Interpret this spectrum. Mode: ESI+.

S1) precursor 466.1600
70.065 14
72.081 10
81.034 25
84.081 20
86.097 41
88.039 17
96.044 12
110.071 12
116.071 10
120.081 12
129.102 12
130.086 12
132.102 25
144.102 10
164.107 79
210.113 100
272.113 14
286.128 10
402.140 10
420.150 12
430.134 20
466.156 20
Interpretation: Ranked ion formulas (unconfirmed): C24H24N3O7+ (91% of fragment height). Top candidate: [M+H]+ of C24H23N3O7. If C24H24N3O7+: fragments: 272.113 C12H18NO6+, 210.113 C11H16NO3+, 164.107 C10H14NO+, 144.102 C7H14NO2+, 132.102 C6H14NO2+, 130.086 C6H12NO2+, 129.102 C6H13N2O+, 120.081 C8H10N+, 116.071 C5H10NO2+, 110.071 C5H8N3+, 96.044 C5H6NO+, 88.039 C3H6NO2+, 86.097 C5H12N+, 84.081 C5H10N+, 81.034 C5H5O+, 72.081 C4H10N+, 70.065 C4H8N+. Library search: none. Eluted at 0.4 min.

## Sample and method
Species: Mus musculus
MS platform: Q Exactive
Extract: methanol-water (1:1)
Time: necropsy
Method: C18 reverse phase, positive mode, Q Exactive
Latitude and longitude as deposited: 42.06 N, 87.67 W
Sleep: sleep deprivation
Treatment: BBS (control)
Strain: C57BL/6N
Material: stool
Dataset: ONR Primary - Stool
